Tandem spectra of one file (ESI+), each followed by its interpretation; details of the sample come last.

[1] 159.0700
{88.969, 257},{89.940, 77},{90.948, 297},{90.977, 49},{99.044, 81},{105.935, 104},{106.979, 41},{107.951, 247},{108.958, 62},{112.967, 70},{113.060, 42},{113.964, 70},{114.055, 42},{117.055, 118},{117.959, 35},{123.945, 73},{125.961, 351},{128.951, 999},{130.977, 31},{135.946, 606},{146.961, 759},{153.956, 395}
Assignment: Likely inorganic or metal-containing ion. A better scan would help confirm this. Estimated probability 0.78. Elutes at 0.5 min.

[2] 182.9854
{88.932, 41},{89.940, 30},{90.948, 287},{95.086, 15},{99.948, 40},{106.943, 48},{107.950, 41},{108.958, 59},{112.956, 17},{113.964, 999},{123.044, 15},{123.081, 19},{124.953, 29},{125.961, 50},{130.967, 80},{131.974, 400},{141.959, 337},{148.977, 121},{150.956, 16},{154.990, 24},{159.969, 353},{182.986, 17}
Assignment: Likely inorganic or metal-containing ion. Estimated probability 0.80. Elutes at 0.5 min.

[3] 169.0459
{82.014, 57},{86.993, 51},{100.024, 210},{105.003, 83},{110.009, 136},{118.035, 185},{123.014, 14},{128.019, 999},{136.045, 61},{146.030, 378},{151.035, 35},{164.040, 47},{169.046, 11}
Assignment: Probably not a sample metabolite as such: magnesium adduct ion, MgC5H9N2O3+. Estimated probability 0.93. Elutes at 0.5 min.

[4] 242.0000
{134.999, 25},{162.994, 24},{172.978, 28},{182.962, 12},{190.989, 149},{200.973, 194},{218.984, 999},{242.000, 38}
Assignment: Likely inorganic or metal-containing ion. Estimated probability 0.80. Elutes at 0.5 min.

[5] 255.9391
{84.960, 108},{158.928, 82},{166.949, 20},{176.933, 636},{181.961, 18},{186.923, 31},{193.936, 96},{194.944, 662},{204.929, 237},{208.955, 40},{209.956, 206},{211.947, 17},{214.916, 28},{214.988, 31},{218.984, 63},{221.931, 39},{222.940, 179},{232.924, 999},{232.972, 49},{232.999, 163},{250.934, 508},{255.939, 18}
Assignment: Likely inorganic or metal-containing ion. Estimated probability 0.80. Elutes at 0.6 min.

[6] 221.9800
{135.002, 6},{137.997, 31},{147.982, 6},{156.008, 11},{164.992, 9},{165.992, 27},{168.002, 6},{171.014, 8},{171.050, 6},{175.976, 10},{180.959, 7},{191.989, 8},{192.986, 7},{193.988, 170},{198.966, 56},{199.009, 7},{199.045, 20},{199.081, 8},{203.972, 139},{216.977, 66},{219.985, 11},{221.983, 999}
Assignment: Likely inorganic or metal-containing ion. Estimated probability 0.80. Elutes at 0.6 min.

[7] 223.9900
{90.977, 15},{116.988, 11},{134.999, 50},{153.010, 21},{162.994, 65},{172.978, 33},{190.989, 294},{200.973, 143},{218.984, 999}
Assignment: Likely metal adduct ion. Estimated probability 0.58. Elutes at 0.6 min.

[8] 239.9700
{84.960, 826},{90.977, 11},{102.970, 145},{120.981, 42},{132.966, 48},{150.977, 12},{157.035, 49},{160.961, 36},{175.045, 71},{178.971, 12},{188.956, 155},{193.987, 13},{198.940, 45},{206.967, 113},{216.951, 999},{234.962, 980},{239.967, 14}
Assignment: Likely inorganic or metal-containing ion. Estimated probability 0.80. Elutes at 0.6 min.

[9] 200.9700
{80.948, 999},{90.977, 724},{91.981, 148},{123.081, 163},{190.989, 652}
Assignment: Likely inorganic or metal-containing ion. Estimated probability 0.65. Elutes at 0.6 min.

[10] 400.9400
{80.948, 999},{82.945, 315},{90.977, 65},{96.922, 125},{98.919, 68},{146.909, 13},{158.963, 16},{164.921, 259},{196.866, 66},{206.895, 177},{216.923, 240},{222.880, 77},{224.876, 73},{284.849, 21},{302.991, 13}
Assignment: Likely inorganic or metal-containing ion. Estimated probability 0.80. Elutes at 0.6 min.

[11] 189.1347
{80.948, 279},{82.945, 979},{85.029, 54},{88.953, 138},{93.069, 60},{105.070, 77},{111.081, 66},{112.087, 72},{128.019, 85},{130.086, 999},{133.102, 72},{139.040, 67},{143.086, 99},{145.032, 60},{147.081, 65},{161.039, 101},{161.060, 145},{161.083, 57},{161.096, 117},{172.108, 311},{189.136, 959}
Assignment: Tentative composition C7H17N4O2+. Elutes at 0.6 min.

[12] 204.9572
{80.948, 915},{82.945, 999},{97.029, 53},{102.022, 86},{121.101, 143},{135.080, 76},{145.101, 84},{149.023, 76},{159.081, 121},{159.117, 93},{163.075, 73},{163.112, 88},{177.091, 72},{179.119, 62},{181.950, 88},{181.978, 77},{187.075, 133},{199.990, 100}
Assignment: Likely inorganic or metal-containing ion. Estimated probability 0.80. Elutes at 0.6 min.

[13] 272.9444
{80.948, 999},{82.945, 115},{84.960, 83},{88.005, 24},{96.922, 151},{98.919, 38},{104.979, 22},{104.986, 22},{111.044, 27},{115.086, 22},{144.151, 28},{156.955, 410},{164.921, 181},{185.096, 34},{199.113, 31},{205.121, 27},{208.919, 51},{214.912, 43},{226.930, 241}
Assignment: Likely inorganic or metal-containing ion. Estimated probability 0.80. Elutes at 0.6 min.

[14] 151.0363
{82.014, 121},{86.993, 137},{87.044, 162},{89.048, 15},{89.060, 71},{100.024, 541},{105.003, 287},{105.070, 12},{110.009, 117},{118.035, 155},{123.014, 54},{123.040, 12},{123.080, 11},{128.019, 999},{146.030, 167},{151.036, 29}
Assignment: Fragments with one fitting formula: 87.044 C4H7O2+. Elutes at 0.6 min.

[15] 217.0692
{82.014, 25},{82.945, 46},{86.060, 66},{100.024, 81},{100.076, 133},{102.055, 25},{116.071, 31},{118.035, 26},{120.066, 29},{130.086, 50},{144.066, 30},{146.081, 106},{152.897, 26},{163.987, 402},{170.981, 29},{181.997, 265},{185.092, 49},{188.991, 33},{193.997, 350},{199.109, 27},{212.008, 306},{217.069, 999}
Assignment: Tentative composition C7H14NaO6+. A better scan would help confirm this. Some main peaks are unassigned, so the spectrum may be mixed. Elutes at 0.6 min.

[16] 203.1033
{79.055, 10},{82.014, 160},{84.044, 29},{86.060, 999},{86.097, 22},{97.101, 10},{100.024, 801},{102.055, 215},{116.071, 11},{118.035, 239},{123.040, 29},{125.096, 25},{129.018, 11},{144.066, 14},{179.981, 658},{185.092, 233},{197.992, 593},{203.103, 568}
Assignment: Tentative composition C8H15N2O4+. A better scan would help confirm this. Some main peaks are unassigned, so the spectrum may be mixed. Elutes at 0.7 min.

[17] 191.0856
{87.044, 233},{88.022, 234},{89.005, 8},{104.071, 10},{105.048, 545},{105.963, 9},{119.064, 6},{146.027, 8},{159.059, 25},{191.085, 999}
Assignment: Ion C7H15N2O2S+, likely [M+H]+ of C7H14N2O2S; structure open. Estimated probability 0.87. Elutes at 0.7 min.
Fragment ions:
- 191.085 = precursor
- 159.059 = C6H11N2OS+
- 105.048 = C3H9N2S+
- 88.022 = C3H6NS+
- 87.044 = C4H7O2+

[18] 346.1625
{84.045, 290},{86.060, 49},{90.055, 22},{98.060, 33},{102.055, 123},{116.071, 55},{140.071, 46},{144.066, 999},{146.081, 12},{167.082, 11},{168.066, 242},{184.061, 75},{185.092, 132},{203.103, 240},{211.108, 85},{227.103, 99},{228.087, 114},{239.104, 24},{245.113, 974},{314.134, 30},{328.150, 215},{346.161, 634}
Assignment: Tentative composition C14H24N3O7+. Estimated probability 0.71. Elutes at 0.7 min.
Fragment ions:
- 346.161 = precursor
- 328.150 = C14H22N3O6+
- 245.113 = C10H17N2O5+
- 228.087 = C10H14NO5+
- 227.103 = C10H15N2O4+
- 211.108 = C10H15N2O3+
- 203.103 = C8H15N2O4+
- 185.092 = C8H13N2O3+
- 184.061 = C8H10NO4+
- 168.066 = C8H10NO3+
- 144.066 = C6H10NO3+
- 140.071 = C7H10NO2+
- 116.071 = C5H10NO2+
- 102.055 = C4H8NO2+
- 86.060 = C4H8NO+
- 84.045 = C4H6NO+

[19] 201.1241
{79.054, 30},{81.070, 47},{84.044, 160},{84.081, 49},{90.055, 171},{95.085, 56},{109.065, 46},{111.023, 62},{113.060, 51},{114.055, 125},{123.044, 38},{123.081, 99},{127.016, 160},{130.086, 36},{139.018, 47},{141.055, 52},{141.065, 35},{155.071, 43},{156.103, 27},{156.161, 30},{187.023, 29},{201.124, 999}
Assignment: Neutral losses: CH3NO to 156.103. Fragments with one fitting formula: 155.071 C8H11O3+, 141.055 C7H9O3+, 130.086 C6H12NO2+, 123.081 C8H11O+, 114.055 C5H8NO2+, 113.060 C6H9O2+, 109.065 C7H9O+, 95.085 C7H11+, 90.055 C3H8NO2+, 84.081 C5H10N+, 84.044 C4H6NO+, 81.070 C6H9+, 79.054 C6H7+. Elutes at 0.7 min.

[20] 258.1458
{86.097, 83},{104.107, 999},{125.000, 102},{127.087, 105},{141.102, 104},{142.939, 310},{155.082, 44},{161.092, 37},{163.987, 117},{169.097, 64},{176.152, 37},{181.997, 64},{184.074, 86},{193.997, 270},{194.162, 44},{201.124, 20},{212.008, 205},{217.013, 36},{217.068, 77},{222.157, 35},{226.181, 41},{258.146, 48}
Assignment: Fragments with one fitting formula: 169.097 C8H13N2O2+, 141.102 C7H13N2O+, 127.087 C6H11N2O+, 104.107 C5H14NO+, 86.097 C5H12N+. Elutes at 0.7 min.

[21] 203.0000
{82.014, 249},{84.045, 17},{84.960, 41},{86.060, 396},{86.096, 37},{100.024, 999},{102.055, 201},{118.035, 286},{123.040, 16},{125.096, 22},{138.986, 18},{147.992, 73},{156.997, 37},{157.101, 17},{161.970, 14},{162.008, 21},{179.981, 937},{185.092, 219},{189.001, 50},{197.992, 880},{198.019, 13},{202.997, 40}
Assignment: Unassigned. Elutes at 0.7 min.

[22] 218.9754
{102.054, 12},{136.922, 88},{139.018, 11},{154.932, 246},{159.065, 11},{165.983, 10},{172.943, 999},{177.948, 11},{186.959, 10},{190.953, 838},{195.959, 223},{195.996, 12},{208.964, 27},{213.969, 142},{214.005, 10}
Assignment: Likely inorganic or metal-containing ion. Estimated probability 0.80. Elutes at 0.7 min.

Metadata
Source given for the study: environmental samples
MS platform: Q Exactive
Study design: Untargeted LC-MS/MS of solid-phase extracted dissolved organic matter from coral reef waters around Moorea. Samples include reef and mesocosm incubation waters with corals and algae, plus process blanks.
Extract: solid-phase extraction (PPL)
Setting: coral reef, Moorea
Material: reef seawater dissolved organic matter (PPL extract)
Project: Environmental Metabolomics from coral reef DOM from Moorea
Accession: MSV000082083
